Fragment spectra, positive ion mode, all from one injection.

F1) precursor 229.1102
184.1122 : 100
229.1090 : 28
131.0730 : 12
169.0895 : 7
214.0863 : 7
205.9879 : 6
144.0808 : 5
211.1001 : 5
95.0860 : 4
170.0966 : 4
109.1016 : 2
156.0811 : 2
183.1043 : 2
Formula candidates: C10H18N2O2P+ (78% of fragment height). Small ions: 144.0808 C10H10N+. CE 27.5.

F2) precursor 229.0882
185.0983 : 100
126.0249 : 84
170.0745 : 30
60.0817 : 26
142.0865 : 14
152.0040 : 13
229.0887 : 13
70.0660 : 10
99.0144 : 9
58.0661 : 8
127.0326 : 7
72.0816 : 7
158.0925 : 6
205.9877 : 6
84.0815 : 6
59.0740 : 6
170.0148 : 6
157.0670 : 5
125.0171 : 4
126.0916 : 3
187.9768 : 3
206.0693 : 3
Losses from the precursor: CO2 to 185.0983. Small ions: 158.0925 C6H12N3O2+. CE 27.5.

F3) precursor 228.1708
228.1709 : 100 <C11H22N3O2+ (precursor)>
72.0564 : 53
60.0565 : 15
105.0704 : 13 <C8H9+>
210.1605 : 13 <C11H20N3O+ (H2O lost)>
133.1014 : 12 <C10H13+ (CH9N3O2 lost)>
95.0496 : 10 <C6H7O+>
93.0705 : 10 <C7H9+>
84.0564 : 10 <C3H6N3+>
94.0656 : 9 <C6H8N+>
150.1276 : 7 <C10H16N+ (CH6N2O2 lost)>
81.0704 : 7 <C6H9+>
107.0861 : 7 <C8H11+>
86.0970 : 5 <C5H12N+>
70.0658 : 4 <C4H8N+>
91.0547 : 4 <C7H7+>
125.0948 : 2
67.0550 : 2
192.1505 : 2
100.0761 : 2
74.0610 : 1
95.0860 : 1
C11H22N3O2+; most likely C11H21N3O2 as [M+H]+. No structure assigned. Confidence 0.72. CE 27.5.

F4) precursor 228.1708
228.1709 : 100 <C11H22N3O2+ (precursor)>
72.0565 : 54
60.0566 : 15
210.1602 : 14 <C11H20N3O+ (H2O lost)>
95.0498 : 14 <C6H7O+>
133.1013 : 11 <C10H13+ (CH9N3O2 lost)>
105.0705 : 11 <C8H9+>
93.0705 : 9 <C7H9+>
107.0861 : 8 <C8H11+>
150.1278 : 8 <C10H16N+ (CH6N2O2 lost)>
94.0658 : 7 <C6H8N+>
91.0546 : 6 <C7H7+>
81.0705 : 6 <C6H9+>
67.0549 : 4 <C5H7+>
192.1498 : 4 <C11H18N3+ (2 H2O lost)>
70.0659 : 3 <C4H8N+>
84.0561 : 3 <C3H6N3+>
168.1384 : 2
109.1013 : 2
108.0811 : 2
123.1170 : 1
79.0549 : 1
C11H22N3O2+; most likely C11H21N3O2 as [M+H]+. No structure assigned. Confidence 0.72. CE 27.5.

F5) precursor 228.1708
72.0564 : 100
228.1708 : 91 <C11H22N3O2+ (precursor)>
146.0925 : 60 <C5H12N3O2+ (C6H10 lost)>
60.0566 : 24
210.1608 : 18 <C11H20N3O+ (H2O lost)>
129.0661 : 13 <C5H9N2O2+ (C6H13N lost)>
109.1015 : 9 <C8H13+>
84.0563 : 9 <C3H6N3+>
109.0650 : 8 <C7H9O+>
128.0819 : 6 <C5H10N3O+>
151.1121 : 6 <C10H15O+ (CH7N3O lost)>
104.0710 : 6 <C4H10NO2+>
85.0403 : 5 <C3H5N2O+>
86.0607 : 3
102.0668 : 3
81.0705 : 2
84.0814 : 2
C11H22N3O2+; most likely C11H21N3O2 as [M+H]+. No structure assigned. Confidence 0.81. CE 27.5.

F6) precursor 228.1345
228.1343 : 100 <C10H18N3O3+ (precursor)>
96.0562 : 24 <C4H6N3+>
210.1237 : 19 <C10H16N3O2+ (H2O lost)>
84.0564 : 15 <C3H6N3+>
192.1131 : 10 <C10H14N3O+ (2 H2O lost)>
164.1179 : 8 <C9H14N3+ (CH2O2 + H2O lost)>
154.0975 : 7 <C7H12N3O+ (C3H6O2 lost)>
150.0915 : 3 <C9H12NO+ (CH6N2O2 lost)>
95.0496 : 3 <C6H7O+>
136.0871 : 2 <C7H10N3+ (C3H8O3 lost)>
105.0701 : 2 <C8H9+>
133.0648 : 1 <C9H9O+ (CH9N3O2 lost)>
122.0968 : 1
132.0804 : 1
174.1032 : 1
60.0565 : 1
163.0865 : 1
97.0638 : 1
110.0715 : 1
111.0792 : 1
112.0506 : 1
167.8276 : 1
C10H18N3O3+; most likely C10H17N3O3 as [M+H]+. No structure assigned. Confidence 0.86. CE 27.5.

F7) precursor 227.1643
184.0996 : 100
81.0706 : 39 <C6H9+>
93.0705 : 33 <C7H9+>
67.0551 : 29 <C5H7+>
149.1330 : 28 <C11H17+ (C2H6O3 lost)>
107.0860 : 18 <C8H11+>
79.0549 : 15 <C6H7+>
95.0860 : 13 <C7H11+>
195.1386 : 12 <C12H19O2+ (CH4O lost)>
83.0862 : 8 <C6H11+>
177.1273 : 7 <C12H17O+ (CH6O2 lost)>
121.1017 : 6 <C9H13+>
135.1166 : 6 <C10H15+ (C3H8O3 lost)>
133.1013 : 5 <C10H13+ (C3H10O3 lost)>
69.0706 : 5 <C5H9+>
159.1174 : 5 <C12H15+ (CH8O3 lost)>
55.0551 : 4 <C4H7+>
91.0547 : 4 <C7H7+>
102.9688 : 4
171.9643 : 4
185.1081 : 4
128.9914 : 4
C13H23O3+; most likely C13H22O3 as [M+H]+. No structure assigned. Confidence 0.72. CE 27.5.

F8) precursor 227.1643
81.0707 : 100 <C6H9+>
93.0706 : 74 <C7H9+>
149.1327 : 66 <C11H17+ (C2H6O3 lost)>
67.0552 : 64 <C5H7+>
107.0860 : 41 <C8H11+>
159.1171 : 33 <C12H15+ (CH8O3 lost)>
195.1379 : 28 <C12H19O2+ (CH4O lost)>
79.0550 : 27 <C6H7+>
95.0861 : 26 <C7H11+>
184.0996 : 26
121.1016 : 23 <C9H13+>
135.1170 : 23 <C10H15+ (C3H8O3 lost)>
97.0654 : 20 <C6H9O+>
177.1275 : 19 <C12H17O+ (CH6O2 lost)>
83.0864 : 19 <C6H11+>
69.0708 : 19 <C5H9+>
133.1015 : 17 <C10H13+ (C3H10O3 lost)>
91.0549 : 15 <C7H7+>
117.0701 : 13 <C9H9+>
57.0346 : 12 <C3H5O+>
131.0859 : 11 <C10H11+ (C3H12O3 lost)>
111.0810 : 10 <C7H11O+>
C13H23O3+; most likely C13H22O3 as [M+H]+. No structure assigned. Class: Fatty Acyls. Confidence 0.78. CE 27.5.

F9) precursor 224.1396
224.1398 : 100 <C11H18N3O2+ (precursor)>
84.0564 : 67 <C3H6N3+>
206.1288 : 43 <C11H16N3O+ (H2O lost)>
178.1342 : 27 <C10H16N3+ (CH2O2 lost)>
96.0562 : 24 <C4H6N3+>
110.0717 : 18 <C5H8N3+>
125.0586 : 17 <C5H7N3O+•>
81.0706 : 11 <C6H9+>
98.0719 : 10 <C4H8N3+>
148.0874 : 8 <C8H10N3+ (C3H8O2 lost)>
178.0737 : 8 <C9H10N2O2+•>
188.1185 : 6 <C11H14N3+ (2 H2O lost)>
146.0963 : 6 <C10H12N+ (CH6N2O2 lost)>
109.0652 : 5 <C7H9O+>
128.0457 : 5 <C4H6N3O2+ (C7H12 lost)>
122.0713 : 5 <C6H8N3+>
176.1176 : 4 <C10H14N3+ (CH4O2 lost)>
194.1293 : 3
138.0667 : 2
112.0396 : 2
124.0505 : 2
95.0861 : 2
Tentative composition C11H18N3O2+. The call may need more than this one scan. Confidence 0.82. CE 27.5.
Ranked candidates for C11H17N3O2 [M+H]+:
- CC(C)=CC1CC(C(=O)O)C2CNC(=N)N12 (0.10)
- CC(C)=CC1CC(C2CN=C(N)N2)C(=O)O1 (0.09)
- CC(C)=CCCC(C(=O)O)n1cnc(N)c1 (in silico) (0.07)
- other (0.74)

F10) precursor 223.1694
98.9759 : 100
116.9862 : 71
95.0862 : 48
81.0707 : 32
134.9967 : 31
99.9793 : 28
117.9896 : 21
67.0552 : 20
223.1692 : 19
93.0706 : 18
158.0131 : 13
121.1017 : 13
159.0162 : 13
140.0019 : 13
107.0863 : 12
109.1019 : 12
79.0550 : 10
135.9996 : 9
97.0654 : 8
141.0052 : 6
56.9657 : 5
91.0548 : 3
Tentative composition C14H23O2+. The call may need more than this one scan. Much of the strong signal is not assigned to this ion. CE 27.5.

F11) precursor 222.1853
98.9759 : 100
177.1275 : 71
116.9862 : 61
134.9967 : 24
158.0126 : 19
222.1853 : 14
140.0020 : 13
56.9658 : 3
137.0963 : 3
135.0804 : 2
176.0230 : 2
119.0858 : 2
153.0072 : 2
Tentative composition C14H24NO+. Much of the strong signal is not assigned to this ion. CE 27.5.

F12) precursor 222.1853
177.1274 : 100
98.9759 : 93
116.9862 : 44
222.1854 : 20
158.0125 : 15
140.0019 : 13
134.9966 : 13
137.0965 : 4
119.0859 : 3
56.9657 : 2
Tentative composition C14H24NO+. Much of the strong signal is not assigned to this ion. CE 27.5.

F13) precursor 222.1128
176.1071 : 100 <C11H14NO+ (CH2O2 lost)>
158.0965 : 28 <C11H12N+ (CH2O2 + H2O lost)>
119.0732 : 10
222.1127 : 7 <C12H16NO3+ (precursor)>
98.9758 : 6
130.1228 : 3
116.9862 : 3
130.0652 : 2
143.0730 : 2
[M+H]+ of C12H15NO3; best candidate, uncertain: 2-(2-oxopropylamino)-3-phenylpropanoic acid, CC(=O)CNC(Cc1ccccc1)C(=O)O. Confidence 0.63. CE 27.5.
Ranked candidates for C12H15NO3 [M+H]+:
- 2-(2-oxopropylamino)-3-phenylpropanoic acid, CC(=O)CNC(Cc1ccccc1)C(=O)O (0.63)
- other (0.37)

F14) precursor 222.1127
176.1071 : 100 <C11H14NO+ (CH2O2 lost)>
158.0966 : 26 <C11H12N+ (CH2O2 + H2O lost)>
119.0732 : 10 <C8H9N+•>
222.1128 : 6 <C12H16NO3+ (precursor)>
98.9759 : 3
132.0807 : 2
143.0732 : 2
[M+H]+ of C12H15NO3; best candidate, uncertain: 2-(2-oxopropylamino)-3-phenylpropanoic acid, CC(=O)CNC(Cc1ccccc1)C(=O)O. Class: Carboxylic acids and derivatives. Confidence 0.64. CE 27.5.
Ranked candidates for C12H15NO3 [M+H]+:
- 2-(2-oxopropylamino)-3-phenylpropanoic acid, CC(=O)CNC(Cc1ccccc1)C(=O)O (0.64)
- other (0.36)

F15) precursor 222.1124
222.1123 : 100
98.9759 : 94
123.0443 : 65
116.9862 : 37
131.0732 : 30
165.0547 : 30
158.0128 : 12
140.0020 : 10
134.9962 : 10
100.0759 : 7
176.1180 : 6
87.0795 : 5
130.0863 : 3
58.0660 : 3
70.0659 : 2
C12H16NO3+; most likely C12H15NO3 as [M+H]+. No structure assigned. CE 27.5.

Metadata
Species named by the depositors: Selaginella moellendorffii
Mass spectrometer: Q Exactive
Project: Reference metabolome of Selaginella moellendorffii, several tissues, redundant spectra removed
